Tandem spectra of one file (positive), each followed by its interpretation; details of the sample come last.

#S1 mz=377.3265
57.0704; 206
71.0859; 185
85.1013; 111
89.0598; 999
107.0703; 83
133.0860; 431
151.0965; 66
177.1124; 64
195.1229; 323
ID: Tentatively 2-[2-[2-(2-tridecoxyethoxy)ethoxy]ethoxy]ethanol, CCCCCCCCCCCCCOCCOCCOCCOCCO or a related isomer (C21H44O5, [M+H]+). (p = 0.58). Observed at 7.6 min.
Annotated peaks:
  m/z 57.0704 C4H9+
  m/z 71.0859 C5H11+
  m/z 85.1013 C6H13+
  m/z 107.0703 C4H11O3+
  m/z 151.0965 C6H15O4+
  m/z 195.1229 C8H19O5+
Possible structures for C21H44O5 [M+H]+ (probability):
  2-[2-[2-(2-tridecoxyethoxy)ethoxy]ethoxy]ethanol, CCCCCCCCCCCCCOCCOCCOCCOCCO: 0.58
  not listed: 0.42

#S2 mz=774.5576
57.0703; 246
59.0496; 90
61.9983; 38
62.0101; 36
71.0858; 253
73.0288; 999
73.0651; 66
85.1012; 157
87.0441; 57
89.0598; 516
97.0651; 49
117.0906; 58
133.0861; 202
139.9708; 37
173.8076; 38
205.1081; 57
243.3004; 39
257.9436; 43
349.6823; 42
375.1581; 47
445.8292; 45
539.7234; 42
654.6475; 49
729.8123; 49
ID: Ion formula probably C38H80NO14+. (p = 0.54). Observed at 7.6 min.
Annotated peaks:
  m/z 57.0703 C4H9+
  m/z 59.0496 C3H7O+
  m/z 71.0858 C5H11+
  m/z 73.0288 C3H5O2+
  m/z 73.0651 C4H9O+
  m/z 85.1012 C6H13+
  m/z 87.0441 C4H7O2+
  m/z 89.0598 C4H9O2+
  m/z 97.0651 C6H9O+
  m/z 117.0906 C6H13O2+
  m/z 133.0861 C6H13O3+
  m/z 205.1081 C9H17O5+
Possible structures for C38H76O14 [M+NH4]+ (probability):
  CCCCCCCCCCCCCOCCOCCOCCOCCOCCOCCOCCOCCOCCOCCOCCOCCOC=O (in silico): 0.08
  CCCCCCCCCCCCCOCCOCCOCCOCCOCCOCCOCCOCCOCCOCCOCCOCCC(=O)O: 0.04
  not listed: 0.88

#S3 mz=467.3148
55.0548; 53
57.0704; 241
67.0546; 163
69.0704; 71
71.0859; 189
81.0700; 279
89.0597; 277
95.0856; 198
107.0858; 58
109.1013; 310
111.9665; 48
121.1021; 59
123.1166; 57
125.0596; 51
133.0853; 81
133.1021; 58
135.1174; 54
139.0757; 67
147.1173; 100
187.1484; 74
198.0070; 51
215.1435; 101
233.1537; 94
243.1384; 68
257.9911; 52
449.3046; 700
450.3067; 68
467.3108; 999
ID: Ion formula probably C28H44NaO4+. (p = 0.59). Observed at 7.6 min.
Annotated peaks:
  m/z 55.0548 C4H7+
  m/z 57.0704 C4H9+
  m/z 67.0546 C5H7+
  m/z 69.0704 C5H9+
  m/z 71.0859 C5H11+
  m/z 81.0700 C6H9+
  m/z 95.0856 C7H11+
  m/z 107.0858 C8H11+
  m/z 109.1013 C8H13+
  m/z 121.1021 C9H13+
  m/z 123.1166 C9H15+
  m/z 125.0596 C7H9O2+
  m/z 133.1021 C10H13+
  m/z 135.1174 C10H15+
  m/z 139.0757 C8H11O2+
  m/z 147.1173 C11H15+
  m/z 187.1484 C14H19+
  m/z 215.1435 C15H19O+
  m/z 233.1537 C15H21O2+
  m/z 243.1384 C16H19O2+
  m/z 449.3046 C28H42NaO3+ (loss of H2O)
  m/z 467.3108 C28H44NaO4+ precursor

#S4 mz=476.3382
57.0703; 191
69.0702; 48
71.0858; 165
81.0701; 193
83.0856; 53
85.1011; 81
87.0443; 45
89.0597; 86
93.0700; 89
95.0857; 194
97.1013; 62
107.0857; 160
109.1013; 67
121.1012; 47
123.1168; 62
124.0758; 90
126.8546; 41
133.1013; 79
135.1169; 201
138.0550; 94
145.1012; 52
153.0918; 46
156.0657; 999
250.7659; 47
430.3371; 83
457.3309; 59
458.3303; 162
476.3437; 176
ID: Candidate ion formulas, none certain: C28H46NO5+ 0.74; C25H50NO5S+ 0.26. If C28H46NO5+: assigned ions: 156.0657 C7H10NO3+, 153.0918 C9H13O2+, 145.1012 C11H13+, 138.0550 C7H8NO2+, 135.1169 C10H15+, 133.1013 C10H13+, 124.0758 C7H10NO+, 123.1168 C9H15+, 121.1012 C9H13+, 109.1013 C8H13+, 107.0857 C8H11+, 97.1013 C7H13+, 95.0857 C7H11+, 93.0700 C7H9+, 87.0443 C4H7O2+, 85.1011 C6H13+, 83.0856 C6H11+, 81.0701 C6H9+, 71.0858 C5H11+, 69.0702 C5H9+, 57.0703 C4H9+. Observed at 7.6 min.

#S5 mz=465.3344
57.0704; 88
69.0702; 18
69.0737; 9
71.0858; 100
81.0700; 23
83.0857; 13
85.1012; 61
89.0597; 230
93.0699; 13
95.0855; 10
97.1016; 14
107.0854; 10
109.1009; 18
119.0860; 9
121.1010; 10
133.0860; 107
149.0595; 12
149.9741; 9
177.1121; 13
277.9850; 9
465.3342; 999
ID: Ion formula probably C29H46NaO3+. A better scan would help confirm this. (p = 0.76). Observed at 7.7 min.
Annotated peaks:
  m/z 57.0704 C4H9+
  m/z 69.0702 C5H9+
  m/z 71.0858 C5H11+
  m/z 81.0700 C6H9+
  m/z 83.0857 C6H11+
  m/z 85.1012 C6H13+
  m/z 93.0699 C7H9+
  m/z 95.0855 C7H11+
  m/z 97.1016 C7H13+
  m/z 107.0854 C8H11+
  m/z 109.1009 C8H13+
  m/z 121.1010 C9H13+
  m/z 149.0595 C9H9O2+
  m/z 465.3342 C29H46NaO3+ precursor
Possible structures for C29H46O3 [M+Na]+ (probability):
  Testosterone decanoate, CCCCCCCCCC(=O)OC1CCC2C3CCC4=CC(=O)CCC4(C)C3CCC12C: 0.06
  CC(=O)Oc1cc(C)c2c(c1)C=CC(C)(CCCC(C)CCCC(C)CCCC(C)C)O2: 0.03
  Nandrolone undecanoate, CCCCCCCCCCC(=O)OC1CCC2C3CCC4=CC(=O)CCC4C3CCC12C: 0.03
  not listed: 0.88

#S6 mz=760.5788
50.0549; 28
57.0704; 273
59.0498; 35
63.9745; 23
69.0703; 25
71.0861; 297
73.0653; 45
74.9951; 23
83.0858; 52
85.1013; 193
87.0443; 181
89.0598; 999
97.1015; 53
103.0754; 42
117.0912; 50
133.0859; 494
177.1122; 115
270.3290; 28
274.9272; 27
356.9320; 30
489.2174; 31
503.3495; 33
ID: Tentatively CCCCCCCCCCCCCCOCCOCCOCCOCCOCCOCCOCCOCCOCCOCCOCCOCCO or a related isomer (C38H78O13, [M+NH4]+). Class: Organooxygen compounds. (p = 0.52). Observed at 7.7 min.
Annotated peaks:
  m/z 57.0704 C4H9+
  m/z 71.0861 C5H11+
  m/z 73.0653 C4H9O+
  m/z 83.0858 C6H11+
  m/z 85.1013 C6H13+
  m/z 87.0443 C4H7O2+
  m/z 89.0598 C4H9O2+
  m/z 97.1015 C7H13+
  m/z 103.0754 C5H11O2+
  m/z 117.0912 C6H13O2+
  m/z 133.0859 C6H13O3+
  m/z 177.1122 C8H17O4+
Possible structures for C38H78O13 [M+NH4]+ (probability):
  CCCCCCCCCCCCCCOCCOCCOCCOCCOCCOCCOCCOCCOCCOCCOCCOCCO: 0.52
  not listed: 0.48

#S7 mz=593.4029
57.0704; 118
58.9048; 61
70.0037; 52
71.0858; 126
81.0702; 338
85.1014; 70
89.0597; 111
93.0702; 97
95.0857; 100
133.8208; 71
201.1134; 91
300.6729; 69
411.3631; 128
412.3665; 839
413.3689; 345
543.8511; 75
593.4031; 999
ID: C32H58NaO8+; most likely C32H58O8 as [M+Na]+. No structure assigned. This ion alone may not settle the call. (p = 0.79). Observed at 7.7 min.
Annotated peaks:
  m/z 57.0704 C4H9+
  m/z 71.0858 C5H11+
  m/z 81.0702 C6H9+
  m/z 85.1014 C6H13+
  m/z 93.0702 C7H9+
  m/z 95.0857 C7H11+
  m/z 411.3631 C29H47O+
  m/z 593.4031 C32H58NaO8+ precursor

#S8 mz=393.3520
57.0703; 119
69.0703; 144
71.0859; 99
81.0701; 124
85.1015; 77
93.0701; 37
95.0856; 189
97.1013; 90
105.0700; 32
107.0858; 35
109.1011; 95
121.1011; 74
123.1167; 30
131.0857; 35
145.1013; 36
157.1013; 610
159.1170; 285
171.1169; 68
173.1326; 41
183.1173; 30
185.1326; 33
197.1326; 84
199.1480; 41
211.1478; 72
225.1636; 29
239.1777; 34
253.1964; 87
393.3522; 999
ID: Ion formula probably C29H45+. This ion alone may not settle the call. (p = 0.69). Observed at 7.7 min.
Annotated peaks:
  m/z 57.0703 C4H9+
  m/z 69.0703 C5H9+
  m/z 71.0859 C5H11+
  m/z 81.0701 C6H9+
  m/z 85.1015 C6H13+
  m/z 93.0701 C7H9+
  m/z 95.0856 C7H11+
  m/z 97.1013 C7H13+
  m/z 105.0700 C8H9+
  m/z 107.0858 C8H11+
  m/z 109.1011 C8H13+
  m/z 121.1011 C9H13+
  m/z 123.1167 C9H15+
  m/z 131.0857 C10H11+
  m/z 145.1013 C11H13+
  m/z 157.1013 C12H13+
  m/z 159.1170 C12H15+
  m/z 171.1169 C13H15+
  m/z 173.1326 C13H17+
  m/z 183.1173 C14H15+
  m/z 185.1326 C14H17+
  m/z 197.1326 C15H17+
  m/z 199.1480 C15H19+
  m/z 211.1478 C16H19+
  m/z 225.1636 C17H21+
  m/z 253.1964 C19H25+
  m/z 393.3522 C29H45+ precursor

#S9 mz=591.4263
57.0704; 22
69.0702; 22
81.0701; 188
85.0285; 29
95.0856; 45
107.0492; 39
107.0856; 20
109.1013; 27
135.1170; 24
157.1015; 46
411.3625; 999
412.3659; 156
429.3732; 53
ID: Tentatively CCC(CCC(C)C1CCC2C3C(=O)C=C4CC(OC5OC(CO)C(O)C(O)C5O)CCC4(C)C3CCC12C)C(C)C or a related isomer (C35H58O7, [M+H]+). (p = 0.67). Observed at 7.8 min.
Annotated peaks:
  m/z 81.0701 C6H9+
  m/z 95.0856 C7H11+
  m/z 157.1015 C12H13+
  m/z 411.3625 C29H47O+
  m/z 429.3732 C29H49O2+
Possible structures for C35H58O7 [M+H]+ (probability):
  CCC(CCC(C)C1CCC2C3C(=O)C=C4CC(OC5OC(CO)C(O)C(O)C5O)CCC4(C)C3CCC12C)C(C)C: 0.67
  not listed: 0.33

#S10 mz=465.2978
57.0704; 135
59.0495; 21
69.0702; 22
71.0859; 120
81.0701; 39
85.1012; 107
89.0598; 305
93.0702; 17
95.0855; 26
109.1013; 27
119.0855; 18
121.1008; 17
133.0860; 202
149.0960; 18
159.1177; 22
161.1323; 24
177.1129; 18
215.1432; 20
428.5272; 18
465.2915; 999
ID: Candidate ion formulas, none certain: C23H46O7P+ 0.57. The first would be C23H45O7P as [M+H]+. If C23H46O7P+: peaks explained: 215.1432 C15H19O+, 177.1129 C8H17O4+, 161.1323 C12H17+, 159.1177 C12H15+, 149.0960 C10H13O+, 133.0860 C6H13O3+, 121.1008 C9H13+, 119.0855 C9H11+, 109.1013 C8H13+, 95.0855 C7H11+, 93.0702 C7H9+, 89.0598 C4H9O2+, 85.1012 C6H13+, 81.0701 C6H9+, 71.0859 C5H11+, 69.0702 C5H9+, 59.0495 C3H7O+, 57.0704 C4H9+. Observed at 7.8 min.

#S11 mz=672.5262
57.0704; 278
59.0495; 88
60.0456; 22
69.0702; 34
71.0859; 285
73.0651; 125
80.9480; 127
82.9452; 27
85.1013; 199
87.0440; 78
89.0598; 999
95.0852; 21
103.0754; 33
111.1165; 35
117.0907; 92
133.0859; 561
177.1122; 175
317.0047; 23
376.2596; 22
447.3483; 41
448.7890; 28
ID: Tentatively CCCCCCCCCCCCCCOCCOCCOCCOCCOCCOCCOCCOCCOCCOCCO or a related isomer (C34H70O11, [M+NH4]+). (p = 0.59). Observed at 7.8 min.
Annotated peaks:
  m/z 57.0704 C4H9+
  m/z 59.0495 C3H7O+
  m/z 71.0859 C5H11+
  m/z 73.0651 C4H9O+
  m/z 85.1013 C6H13+
  m/z 87.0440 C4H7O2+
  m/z 89.0598 C4H9O2+
  m/z 117.0907 C6H13O2+
  m/z 133.0859 C6H13O3+
  m/z 177.1122 C8H17O4+
Possible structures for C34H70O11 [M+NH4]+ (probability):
  CCCCCCCCCCCCCCOCCOCCOCCOCCOCCOCCOCCOCCOCCOCCO: 0.59
  not listed: 0.41

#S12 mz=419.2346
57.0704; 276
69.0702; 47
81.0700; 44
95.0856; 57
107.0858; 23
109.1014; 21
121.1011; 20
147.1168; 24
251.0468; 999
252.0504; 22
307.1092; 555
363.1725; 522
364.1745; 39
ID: Tentatively CC(C)(C)c1ccc(OP(=O)(O)Oc2ccccc2C(C)(C)C)c(C(C)(C)C)c1 or a related isomer (C24H35O4P, [M+H]+). (p = 0.50). Observed at 7.8 min.
Annotated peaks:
  m/z 57.0704 C4H9+
  m/z 69.0702 C5H9+
  m/z 81.0700 C6H9+
  m/z 95.0856 C7H11+
  m/z 251.0468 C12H12O4P+
  m/z 307.1092 C16H20O4P+
  m/z 363.1725 C20H28O4P+ (loss of C4H8)
Possible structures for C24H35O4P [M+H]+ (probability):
  CC(C)(C)c1ccc(OP(=O)(O)Oc2ccccc2C(C)(C)C)c(C(C)(C)C)c1: 0.22
  CC(C)(C)c1ccc(OP(=O)(O)Oc2ccc(C(C)(C)C)cc2C(C)(C)C)cc1 (in silico): 0.05
  not listed: 0.73

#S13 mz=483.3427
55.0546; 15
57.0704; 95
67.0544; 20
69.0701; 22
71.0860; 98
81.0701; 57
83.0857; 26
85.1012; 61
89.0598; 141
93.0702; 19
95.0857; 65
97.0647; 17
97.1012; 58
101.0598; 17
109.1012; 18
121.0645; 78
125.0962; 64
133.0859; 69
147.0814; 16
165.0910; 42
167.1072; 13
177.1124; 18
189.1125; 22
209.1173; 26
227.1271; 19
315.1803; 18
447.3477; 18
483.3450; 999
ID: Ion formula probably C26H47N2O6+. This spectrum alone may not be enough to confirm it. (p = 0.61). Observed at 7.8 min.
Annotated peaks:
  m/z 55.0546 C4H7+
  m/z 57.0704 C4H9+
  m/z 67.0544 C5H7+
  m/z 69.0701 C5H9+
  m/z 71.0860 C5H11+
  m/z 81.0701 C6H9+
  m/z 83.0857 C6H11+
  m/z 85.1012 C6H13+
  m/z 93.0702 C7H9+
  m/z 95.0857 C7H11+
  m/z 97.0647 C6H9O+
  m/z 97.1012 C7H13+
  m/z 101.0598 C5H9O2+
  m/z 109.1012 C8H13+
  m/z 121.0645 C8H9O+
  m/z 125.0962 C8H13O+
  m/z 147.0814 C10H11O+
  m/z 165.0910 C10H13O2+
  m/z 167.1072 C10H15O2+
  m/z 189.1125 C9H17O4+
  m/z 209.1173 C12H17O3+
  m/z 227.1271 C12H19O4+
  m/z 315.1803 C16H27O6+
  m/z 483.3450 C26H47N2O6+ precursor
Possible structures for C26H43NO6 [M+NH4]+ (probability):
  glycohyocholic acid, CC(CCC(=O)NCC(=O)O)C1CCC2C3C(O)C(O)C4CC(O)CCC4(C)C3CCC12C: 0.08
  CC(CCC(=O)NCC(=O)O)C1CCC2C3(O)CCC4CC(O)CCC4(C)C3CC(O)C12C: 0.04
  glycocholic acid, CC(CCC(=O)NCC(=O)O)C1CCC2C3C(O)CC4CC(O)CCC4(C)C3CC(O)C12C: 0.03
  not listed: 0.85

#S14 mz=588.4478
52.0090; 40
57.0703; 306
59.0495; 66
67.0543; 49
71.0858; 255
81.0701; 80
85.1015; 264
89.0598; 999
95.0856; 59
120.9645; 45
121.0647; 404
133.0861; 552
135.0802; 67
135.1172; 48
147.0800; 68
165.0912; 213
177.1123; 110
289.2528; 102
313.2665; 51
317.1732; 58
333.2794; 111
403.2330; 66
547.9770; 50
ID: Tentatively CCCCCCCCCCCCc1ccc(OCCOCCOCCOCCOCCOCCOCCO)cc1 or a related isomer (C32H58O8, [M+NH4]+). (p = 0.52). Observed at 7.8 min.
Annotated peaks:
  m/z 57.0703 C4H9+
  m/z 59.0495 C3H7O+
  m/z 67.0543 C5H7+
  m/z 71.0858 C5H11+
  m/z 81.0701 C6H9+
  m/z 85.1015 C6H13+
  m/z 95.0856 C7H11+
  m/z 121.0647 C8H9O+
  m/z 135.0802 C9H11O+
  m/z 135.1172 C10H15+
  m/z 147.0800 C10H11O+
  m/z 165.0912 C10H13O2+
  m/z 289.2528 C20H33O+
  m/z 403.2330 C20H35O8+
Possible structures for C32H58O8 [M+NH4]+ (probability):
  CCCCCCCCCCCCc1ccc(OCCOCCOCCOCCOCCOCCOCCO)cc1: 0.09
  CCCCCCCCCCC(C)c1ccc(OCCOCCOCCOCCOCCOCCOCCO)cc1 (in silico): 0.03
  not listed: 0.88

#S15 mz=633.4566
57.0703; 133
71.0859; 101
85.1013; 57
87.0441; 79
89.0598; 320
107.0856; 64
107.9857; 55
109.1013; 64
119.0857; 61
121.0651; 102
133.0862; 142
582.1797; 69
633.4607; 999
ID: Candidate ion formulas, none certain: C34H65O10+ 0.84. The first would be C34H64O10 as [M+H]+. If C34H65O10+: fragment formulas: 121.0651 C8H9O+, 119.0857 C9H11+, 109.1013 C8H13+, 107.0856 C8H11+, 87.0441 C4H7O2+, 85.1013 C6H13+, 71.0859 C5H11+, 57.0703 C4H9+. Observed at 7.8 min.

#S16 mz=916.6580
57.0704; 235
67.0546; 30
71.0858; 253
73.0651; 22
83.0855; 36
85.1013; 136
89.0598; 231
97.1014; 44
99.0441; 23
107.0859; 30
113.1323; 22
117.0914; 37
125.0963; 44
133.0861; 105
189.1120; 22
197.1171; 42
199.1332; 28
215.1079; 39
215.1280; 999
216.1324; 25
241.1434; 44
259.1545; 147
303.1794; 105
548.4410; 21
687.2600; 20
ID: Ion formula probably C46H94NO16+. This ion alone may not settle the call. (p = 0.52). Observed at 7.9 min.
Annotated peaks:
  m/z 57.0704 C4H9+
  m/z 71.0858 C5H11+
  m/z 85.1013 C6H13+
  m/z 89.0598 C4H9O2+
  m/z 97.1014 C7H13+
  m/z 125.0963 C8H13O+
  m/z 133.0861 C6H13O3+
  m/z 197.1171 C11H17O3+
  m/z 215.1280 C11H19O4+
  m/z 241.1434 C13H21O4+
  m/z 259.1545 C13H23O5+
  m/z 303.1794 C15H27O6+

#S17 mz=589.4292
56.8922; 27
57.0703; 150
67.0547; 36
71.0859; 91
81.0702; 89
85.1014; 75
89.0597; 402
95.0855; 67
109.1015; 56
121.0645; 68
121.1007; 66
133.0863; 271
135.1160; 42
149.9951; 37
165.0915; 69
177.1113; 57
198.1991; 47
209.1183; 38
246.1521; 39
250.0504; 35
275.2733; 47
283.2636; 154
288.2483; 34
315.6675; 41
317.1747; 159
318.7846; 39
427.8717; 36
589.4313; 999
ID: Ion formula probably C30H62NaO9+. This ion alone may not settle the call. (p = 0.61). Observed at 7.9 min.
Annotated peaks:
  m/z 57.0703 C4H9+
  m/z 67.0547 C5H7+
  m/z 71.0859 C5H11+
  m/z 81.0702 C6H9+
  m/z 85.1014 C6H13+
  m/z 89.0597 C4H9O2+
  m/z 95.0855 C7H11+
  m/z 109.1015 C8H13+
  m/z 121.0645 C8H9O+
  m/z 121.1007 C9H13+
  m/z 133.0863 C6H13O3+
  m/z 135.1160 C10H15+
  m/z 165.0915 C10H13O2+
  m/z 177.1113 C8H17O4+
  m/z 209.1183 C12H17O3+
  m/z 275.2733 C20H35+
  m/z 283.2636 C18H35O2+
  m/z 589.4313 C30H62NaO9+ precursor

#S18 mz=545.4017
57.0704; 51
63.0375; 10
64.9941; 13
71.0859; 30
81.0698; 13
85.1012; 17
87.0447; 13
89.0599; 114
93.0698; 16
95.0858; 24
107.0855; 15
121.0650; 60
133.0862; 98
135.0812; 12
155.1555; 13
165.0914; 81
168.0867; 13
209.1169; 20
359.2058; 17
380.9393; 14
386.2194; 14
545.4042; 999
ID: Tentatively CCCCCCCCCCCCCCOCCOCCOCCOCCOCCOCCOCCO or a related isomer (C28H58O8, [M+Na]+). This ion alone may not settle the call. (p = 0.50). Observed at 7.9 min.
Annotated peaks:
  m/z 57.0704 C4H9+
  m/z 71.0859 C5H11+
  m/z 81.0698 C6H9+
  m/z 85.1012 C6H13+
  m/z 87.0447 C4H7O2+
  m/z 93.0698 C7H9+
  m/z 95.0858 C7H11+
  m/z 107.0855 C8H11+
  m/z 121.0650 C8H9O+
  m/z 135.0812 C9H11O+
  m/z 165.0914 C10H13O2+
  m/z 209.1169 C12H17O3+
  m/z 359.2058 C16H32NaO7+
  m/z 545.4042 C28H58NaO8+ precursor

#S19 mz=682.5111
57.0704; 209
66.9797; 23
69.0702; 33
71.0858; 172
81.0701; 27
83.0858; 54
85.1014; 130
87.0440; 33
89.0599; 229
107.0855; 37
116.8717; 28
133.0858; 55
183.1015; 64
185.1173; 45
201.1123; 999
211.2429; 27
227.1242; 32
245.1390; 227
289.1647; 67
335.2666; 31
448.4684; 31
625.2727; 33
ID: Ion formula probably C35H72NO11+. (p = 0.58). Observed at 7.9 min.
Annotated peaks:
  m/z 57.0704 C4H9+
  m/z 71.0858 C5H11+
  m/z 83.0858 C6H11+
  m/z 85.1014 C6H13+
  m/z 89.0599 C4H9O2+
  m/z 133.0858 C6H13O3+
  m/z 183.1015 C10H15O3+
  m/z 185.1173 C10H17O3+
  m/z 201.1123 C10H17O4+
  m/z 245.1390 C12H21O5+
  m/z 289.1647 C14H25O6+

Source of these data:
Acquired on: Q Exactive
Study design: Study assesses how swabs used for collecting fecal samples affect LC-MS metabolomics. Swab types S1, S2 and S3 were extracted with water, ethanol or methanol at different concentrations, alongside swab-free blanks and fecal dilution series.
Run type: blank
Method: C18 RP-UHPLC Q Exactive positive
Data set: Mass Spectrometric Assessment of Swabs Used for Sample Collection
Keywords: Swab, metabolomics, GNPS, feces
Accession: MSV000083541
